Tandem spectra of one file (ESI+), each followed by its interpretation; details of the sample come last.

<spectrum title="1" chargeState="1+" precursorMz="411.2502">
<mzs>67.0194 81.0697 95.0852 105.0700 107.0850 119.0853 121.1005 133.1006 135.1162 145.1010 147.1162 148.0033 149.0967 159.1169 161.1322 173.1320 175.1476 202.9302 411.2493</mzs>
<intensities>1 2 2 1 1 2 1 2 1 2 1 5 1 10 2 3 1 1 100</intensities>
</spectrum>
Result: Best ion formula, uncertain: C24H36NaO4+. (p = 0.80). Eluted at 5.5 min.
Assigned peaks: m/z 81.0697 C6H9+; m/z 95.0852 C7H11+; m/z 105.0700 C8H9+; m/z 107.0850 C8H11+; m/z 119.0853 C9H11+; m/z 121.1005 C9H13+; m/z 133.1006 C10H13+; m/z 135.1162 C10H15+; m/z 145.1010 C11H13+; m/z 147.1162 C11H15+; m/z 149.0967 C10H13O+; m/z 159.1169 C12H15+; m/z 161.1322 C12H17+; m/z 173.1320 C13H17+; m/z 175.1476 C13H19+; m/z 411.2493 precursor

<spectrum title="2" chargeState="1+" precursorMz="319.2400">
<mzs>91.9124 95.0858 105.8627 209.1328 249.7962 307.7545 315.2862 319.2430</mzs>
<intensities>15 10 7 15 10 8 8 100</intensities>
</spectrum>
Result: Best ion formula, uncertain: C24H31+. A better scan would help confirm this. Eluted at 5.4 min.

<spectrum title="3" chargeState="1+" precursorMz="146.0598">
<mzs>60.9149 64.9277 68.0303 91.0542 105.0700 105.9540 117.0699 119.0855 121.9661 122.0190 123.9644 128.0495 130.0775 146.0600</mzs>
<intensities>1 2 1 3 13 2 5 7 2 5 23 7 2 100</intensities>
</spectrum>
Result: Ion formula C9H8NO+; adduct and structure open. Eluted at 5.6 min.

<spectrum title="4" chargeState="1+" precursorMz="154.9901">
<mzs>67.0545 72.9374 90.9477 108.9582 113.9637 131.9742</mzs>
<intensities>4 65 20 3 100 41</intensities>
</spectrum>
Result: Reads as inorganic or metal-containing ion. (p = 0.80). Eluted at 5.6 min.

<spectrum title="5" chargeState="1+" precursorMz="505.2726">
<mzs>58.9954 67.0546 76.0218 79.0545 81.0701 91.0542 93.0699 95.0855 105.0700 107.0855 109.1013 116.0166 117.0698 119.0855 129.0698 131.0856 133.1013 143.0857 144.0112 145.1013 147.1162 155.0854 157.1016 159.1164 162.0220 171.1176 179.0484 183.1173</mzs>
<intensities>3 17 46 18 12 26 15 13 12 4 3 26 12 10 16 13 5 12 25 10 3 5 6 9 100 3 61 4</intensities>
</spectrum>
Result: Best ion formula, uncertain: C27H41N2O5S+. (p = 0.64). Eluted at 5.6 min.
Assigned peaks: m/z 67.0546 C5H7+; m/z 76.0218 C2H6NS+; m/z 79.0545 C6H7+; m/z 81.0701 C6H9+; m/z 91.0542 C7H7+; m/z 93.0699 C7H9+; m/z 95.0855 C7H11+; m/z 105.0700 C8H9+; m/z 116.0166 C4H6NOS+; m/z 117.0698 C9H9+; m/z 119.0855 C9H11+; m/z 129.0698 C10H9+; m/z 131.0856 C10H11+; m/z 133.1013 C10H13+; m/z 143.0857 C11H11+; m/z 144.0112 C5H6NO2S+; m/z 145.1013 C11H13+; m/z 155.0854 C12H11+; m/z 157.1016 C12H13+; m/z 159.1164 C12H15+; m/z 162.0220 C5H8NO3S+

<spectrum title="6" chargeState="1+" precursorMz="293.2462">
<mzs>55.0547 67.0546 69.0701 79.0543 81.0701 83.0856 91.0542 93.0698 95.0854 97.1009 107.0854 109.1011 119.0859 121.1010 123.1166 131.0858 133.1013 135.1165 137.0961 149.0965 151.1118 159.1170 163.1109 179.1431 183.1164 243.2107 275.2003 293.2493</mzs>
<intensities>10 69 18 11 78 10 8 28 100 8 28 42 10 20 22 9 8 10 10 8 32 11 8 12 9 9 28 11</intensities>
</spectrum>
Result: Tentatively the lipid FA 18:3 methyl ester (C19H32O2, [M+H]+). (p = 0.83). Eluted at 5.4 min.
Assigned peaks: m/z 55.0547 C4H7+; m/z 67.0546 C5H7+; m/z 69.0701 C5H9+; m/z 79.0543 C6H7+; m/z 81.0701 C6H9+; m/z 83.0856 C6H11+; m/z 91.0542 C7H7+; m/z 93.0698 C7H9+; m/z 95.0854 C7H11+; m/z 97.1009 C7H13+; m/z 107.0854 C8H11+; m/z 109.1011 C8H13+; m/z 119.0859 C9H11+; m/z 121.1010 C9H13+; m/z 123.1166 C9H15+; m/z 131.0858 C10H11+; m/z 133.1013 C10H13+; m/z 135.1165 C10H15+; m/z 137.0961 C9H13O+; m/z 149.0965 C10H13O+; m/z 151.1118 C10H15O+; m/z 159.1170 C12H15+; m/z 163.1109 C11H15O+; m/z 179.1431 C12H19O+; m/z 243.2107 C18H27+; m/z 293.2493 precursor

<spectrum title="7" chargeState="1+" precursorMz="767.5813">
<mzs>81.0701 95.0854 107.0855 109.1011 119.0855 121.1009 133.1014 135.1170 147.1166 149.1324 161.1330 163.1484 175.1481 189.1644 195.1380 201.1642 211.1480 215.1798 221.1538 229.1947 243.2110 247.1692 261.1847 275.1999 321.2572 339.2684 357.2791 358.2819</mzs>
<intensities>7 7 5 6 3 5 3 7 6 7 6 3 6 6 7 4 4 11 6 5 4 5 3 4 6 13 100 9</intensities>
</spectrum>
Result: Tentatively CC(CCC(=O)OC1CCC2(C)C(CCC3C2CC(O)C2(C)C(C(C)CCC(=O)O)CCC32)C1)C1CCC2C3CCC4CC(O)CCC4(C)C3CC(O)C12C or a related isomer (C48H78O7, [M+H]+). Class: Steroids and steroid derivatives. (p = 0.51). Eluted at 5.8 min.
Assigned peaks: m/z 81.0701 C6H9+; m/z 95.0854 C7H11+; m/z 107.0855 C8H11+; m/z 109.1011 C8H13+; m/z 121.1009 C9H13+; m/z 135.1170 C10H15+; m/z 147.1166 C11H15+; m/z 149.1324 C11H17+; m/z 161.1330 C12H17+; m/z 175.1481 C13H19+; m/z 189.1644 C14H21+; m/z 195.1380 C12H19O2+; m/z 201.1642 C15H21+; m/z 215.1798 C16H23+; m/z 221.1538 C14H21O2+; m/z 229.1947 C17H25+; m/z 243.2110 C18H27+; m/z 247.1692 C16H23O2+; m/z 275.1999 C18H27O2+; m/z 321.2572 C24H33+; m/z 339.2684 C24H35O+; m/z 357.2791 C24H37O2+

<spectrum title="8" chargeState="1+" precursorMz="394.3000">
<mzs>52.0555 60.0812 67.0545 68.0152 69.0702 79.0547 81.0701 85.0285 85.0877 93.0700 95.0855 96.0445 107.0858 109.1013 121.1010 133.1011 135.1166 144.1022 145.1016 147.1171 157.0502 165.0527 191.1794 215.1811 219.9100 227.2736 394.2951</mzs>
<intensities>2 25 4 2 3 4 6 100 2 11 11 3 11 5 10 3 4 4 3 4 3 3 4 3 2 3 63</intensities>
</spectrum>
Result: By mass alone: 121.1010 C9H13+, 107.0858 C8H11+, 95.0855 C7H11+, 93.0700 C7H9+, 85.0285 C4H5O2+, 81.0701 C6H9+, 60.0812 C3H10N+. Commonly read as 85.0285 (the acylcarnitine marker), though other structures fit. Eluted at 5.7 min.

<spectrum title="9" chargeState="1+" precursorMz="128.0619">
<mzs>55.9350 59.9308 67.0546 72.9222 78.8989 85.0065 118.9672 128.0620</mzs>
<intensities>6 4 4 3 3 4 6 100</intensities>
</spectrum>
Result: Reads as inorganic or metal-containing ion. A better scan would help confirm this. (p = 0.76). Eluted at 5.6 min.

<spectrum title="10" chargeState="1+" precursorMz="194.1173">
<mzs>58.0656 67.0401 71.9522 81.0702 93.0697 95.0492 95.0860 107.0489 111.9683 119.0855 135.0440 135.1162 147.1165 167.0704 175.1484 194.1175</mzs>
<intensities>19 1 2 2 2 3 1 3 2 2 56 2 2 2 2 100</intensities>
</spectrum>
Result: Tentatively (4-carboxyphenyl)methyl-trimethylazanium, C[N+](C)(C)Cc1ccc(C(=O)O)cc1 (C11H16NO2, [M]+). (p = 0.57). Eluted at 5.6 min.
Possible structures for C11H16NO2 [M]+ (probability): (4-carboxyphenyl)methyl-trimethylazanium, C[N+](C)(C)Cc1ccc(C(=O)O)cc1 0.57; (3-carboxyphenyl)methyl-trimethylazanium, C[N+](C)(C)Cc1cccc(C(=O)O)c1 0.06; something else 0.37
Assigned peaks: m/z 58.0656 C3H8N+; m/z 95.0492 C6H7O+; m/z 107.0489 C7H7O+; m/z 135.0440 C8H7O2+; m/z 194.1175 precursor

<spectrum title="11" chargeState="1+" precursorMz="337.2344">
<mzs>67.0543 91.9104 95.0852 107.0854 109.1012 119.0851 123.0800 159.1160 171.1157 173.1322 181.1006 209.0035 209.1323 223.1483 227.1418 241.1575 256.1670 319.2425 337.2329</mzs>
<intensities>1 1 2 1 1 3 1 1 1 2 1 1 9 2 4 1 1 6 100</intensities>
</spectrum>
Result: By mass alone: 119.0851 C9H11+, 109.1012 C8H13+, 107.0854 C8H11+, 95.0852 C7H11+, 67.0543 C5H7+. Eluted at 5.4 min.

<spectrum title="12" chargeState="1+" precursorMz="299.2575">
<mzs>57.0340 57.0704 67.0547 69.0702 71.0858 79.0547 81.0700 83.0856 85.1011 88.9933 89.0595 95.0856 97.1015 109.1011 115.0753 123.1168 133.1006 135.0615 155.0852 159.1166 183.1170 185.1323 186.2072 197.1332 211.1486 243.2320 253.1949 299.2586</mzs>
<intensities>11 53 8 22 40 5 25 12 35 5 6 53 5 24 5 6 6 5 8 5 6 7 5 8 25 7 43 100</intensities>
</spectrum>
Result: Tentatively the lipid MG 15:0 (C18H36O4, [M+H-H2O]+). (p = 0.68). Eluted at 5.7 min.
Assigned peaks: m/z 57.0340 C3H5O+; m/z 57.0704 C4H9+; m/z 67.0547 C5H7+; m/z 69.0702 C5H9+; m/z 71.0858 C5H11+; m/z 79.0547 C6H7+; m/z 81.0700 C6H9+; m/z 83.0856 C6H11+; m/z 85.1011 C6H13+; m/z 95.0856 C7H11+; m/z 97.1015 C7H13+; m/z 109.1011 C8H13+; m/z 115.0753 C6H11O2+; m/z 123.1168 C9H15+; m/z 133.1006 C10H13+; m/z 159.1166 C12H15+; m/z 243.2320 C15H31O2+; m/z 299.2586 precursor

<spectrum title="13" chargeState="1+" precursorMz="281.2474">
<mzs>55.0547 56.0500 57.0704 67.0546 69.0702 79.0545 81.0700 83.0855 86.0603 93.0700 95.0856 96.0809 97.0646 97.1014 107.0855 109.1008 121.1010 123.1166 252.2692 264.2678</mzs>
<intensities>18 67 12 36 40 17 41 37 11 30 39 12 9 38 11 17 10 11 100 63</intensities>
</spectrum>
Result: Ion formula C18H33O2+; adduct and structure open. (p = 0.96). Eluted at 5.9 min.
Assigned peaks: m/z 55.0547 C4H7+; m/z 57.0704 C4H9+; m/z 67.0546 C5H7+; m/z 69.0702 C5H9+; m/z 79.0545 C6H7+; m/z 81.0700 C6H9+; m/z 83.0855 C6H11+; m/z 93.0700 C7H9+; m/z 95.0856 C7H11+; m/z 97.0646 C6H9O+; m/z 97.1014 C7H13+; m/z 107.0855 C8H11+; m/z 109.1008 C8H13+; m/z 121.1010 C9H13+; m/z 123.1166 C9H15+

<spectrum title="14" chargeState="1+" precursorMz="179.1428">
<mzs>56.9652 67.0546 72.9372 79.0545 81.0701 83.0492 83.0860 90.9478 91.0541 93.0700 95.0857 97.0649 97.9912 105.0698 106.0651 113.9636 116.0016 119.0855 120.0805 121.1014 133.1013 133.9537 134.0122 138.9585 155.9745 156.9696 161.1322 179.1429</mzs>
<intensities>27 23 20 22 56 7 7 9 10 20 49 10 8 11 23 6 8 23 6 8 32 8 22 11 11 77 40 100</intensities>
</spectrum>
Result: Ion formula C12H19O+; adduct and structure open. (p = 1.00). Eluted at 5.5 min.
Assigned peaks: m/z 67.0546 C5H7+; m/z 79.0545 C6H7+; m/z 81.0701 C6H9+; m/z 83.0492 C5H7O+; m/z 83.0860 C6H11+; m/z 91.0541 C7H7+; m/z 93.0700 C7H9+; m/z 95.0857 C7H11+; m/z 97.0649 C6H9O+; m/z 105.0698 C8H9+; m/z 119.0855 C9H11+; m/z 121.1014 C9H13+; m/z 133.1013 C10H13+; m/z 161.1322 C12H17+; m/z 179.1429 precursor

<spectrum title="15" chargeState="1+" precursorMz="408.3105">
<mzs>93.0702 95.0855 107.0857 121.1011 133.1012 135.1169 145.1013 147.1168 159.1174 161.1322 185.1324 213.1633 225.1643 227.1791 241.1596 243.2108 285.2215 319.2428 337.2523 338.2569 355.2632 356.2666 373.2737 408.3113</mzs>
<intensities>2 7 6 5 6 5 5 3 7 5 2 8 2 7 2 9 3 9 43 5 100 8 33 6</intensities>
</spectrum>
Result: Tentatively 7alpha-hydroxy-3-oxo-5beta-cholan-24-oate, CC(CCC(=O)O)C1CCC2C3C(O)CC4CC(=O)CCC4(C)C3CCC12C or a related isomer (C24H38O4, [M+NH4]+). Class: Steroids and steroid derivatives. (p = 0.68). Eluted at 5.8 min.
Possible structures for C24H38O4 [M+NH4]+ (probability): Apocholic acid, CC(CCC(=O)O)C1CCC2=C3CCC4CC(O)CCC4(C)C3CC(O)C21C 0.30; 7alpha-hydroxy-3-oxo-5beta-cholan-24-oate, CC(CCC(=O)O)C1CCC2C3C(O)CC4CC(=O)CCC4(C)C3CCC12C 0.12; something else 0.58
Assigned peaks: m/z 95.0855 C7H11+; m/z 107.0857 C8H11+; m/z 121.1011 C9H13+; m/z 133.1012 C10H13+; m/z 135.1169 C10H15+; m/z 145.1013 C11H13+; m/z 159.1174 C12H15+; m/z 161.1322 C12H17+; m/z 213.1633 C16H21+; m/z 243.2108 C18H27+; m/z 319.2428 C24H31+; m/z 337.2523 C24H33O+; m/z 355.2632 C24H35O2+; m/z 373.2737 C24H37O3+; m/z 408.3113 precursor

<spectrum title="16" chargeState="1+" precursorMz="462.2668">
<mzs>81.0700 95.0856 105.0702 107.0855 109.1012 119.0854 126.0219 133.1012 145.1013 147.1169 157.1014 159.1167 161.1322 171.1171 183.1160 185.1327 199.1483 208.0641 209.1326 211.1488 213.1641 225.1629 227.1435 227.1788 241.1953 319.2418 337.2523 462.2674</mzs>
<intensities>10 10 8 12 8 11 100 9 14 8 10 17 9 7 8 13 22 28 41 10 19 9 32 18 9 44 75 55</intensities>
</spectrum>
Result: Best ion formula, uncertain: C26H40NO4S+. (p = 0.64). Eluted at 5.7 min.
Assigned peaks: m/z 81.0700 C6H9+; m/z 95.0856 C7H11+; m/z 105.0702 C8H9+; m/z 107.0855 C8H11+; m/z 109.1012 C8H13+; m/z 119.0854 C9H11+; m/z 126.0219 C2H8NO3S+; m/z 133.1012 C10H13+; m/z 145.1013 C11H13+; m/z 147.1169 C11H15+; m/z 157.1014 C12H13+; m/z 159.1167 C12H15+; m/z 161.1322 C12H17+; m/z 171.1171 C13H15+; m/z 183.1160 C14H15+; m/z 185.1327 C14H17+; m/z 199.1483 C15H19+; m/z 208.0641 C7H14NO4S+; m/z 209.1326 C16H17+; m/z 211.1488 C16H19+; m/z 213.1641 C16H21+; m/z 225.1629 C17H21+; m/z 227.1435 C16H19O+; m/z 227.1788 C17H23+; m/z 241.1953 C18H25+; m/z 319.2418 C24H31+; m/z 337.2523 C24H33O+; m/z 462.2674 precursor

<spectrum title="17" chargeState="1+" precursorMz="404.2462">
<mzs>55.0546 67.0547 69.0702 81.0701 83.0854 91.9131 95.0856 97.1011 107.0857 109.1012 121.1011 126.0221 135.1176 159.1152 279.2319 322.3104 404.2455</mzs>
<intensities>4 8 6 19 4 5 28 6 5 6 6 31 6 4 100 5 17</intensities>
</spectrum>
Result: Tentatively the lipid FA 18:2;O amide of taurine (C20H37NO5S, [M+H]+). (p = 0.66). Eluted at 5.6 min.
Assigned peaks: m/z 67.0547 C5H7+; m/z 69.0702 C5H9+; m/z 81.0701 C6H9+; m/z 83.0854 C6H11+; m/z 95.0856 C7H11+; m/z 97.1011 C7H13+; m/z 107.0857 C8H11+; m/z 109.1012 C8H13+; m/z 121.1011 C9H13+; m/z 126.0221 C2H8NO3S+; m/z 135.1176 C10H15+; m/z 279.2319 C18H31O2+; m/z 404.2455 precursor

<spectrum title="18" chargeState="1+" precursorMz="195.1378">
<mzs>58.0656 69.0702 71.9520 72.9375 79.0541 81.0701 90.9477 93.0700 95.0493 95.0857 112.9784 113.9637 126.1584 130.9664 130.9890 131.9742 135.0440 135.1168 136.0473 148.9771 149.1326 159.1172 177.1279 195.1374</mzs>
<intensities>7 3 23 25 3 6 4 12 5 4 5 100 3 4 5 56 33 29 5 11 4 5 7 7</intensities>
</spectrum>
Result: C12H19O2+; most likely C12H18O2 as [M+H]+. No structure assigned. Much of the strong signal is not assigned to this ion. Eluted at 5.7 min.

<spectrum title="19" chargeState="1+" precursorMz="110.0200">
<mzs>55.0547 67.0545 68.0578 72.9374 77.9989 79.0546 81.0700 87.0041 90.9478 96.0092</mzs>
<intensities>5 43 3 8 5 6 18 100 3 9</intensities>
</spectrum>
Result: Not annotated. Eluted at 5.8 min.

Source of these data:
Species: Mus musculus
MS platform: Q Exactive
This injection: strain: C57BL/6N; time: day 48; latitude and longitude as deposited: 40.10 N, 107.25 W; social defeat: SD; method: C18 reverse phase, positive mode, Q Exactive; setting: chronic disruption of rhythms; material: feces; treatment: vehicle (borate-buffered saline)
Dataset: ONR Primary - Stool
Tags: GNPS, stool, sleep, metabolomics
Accession: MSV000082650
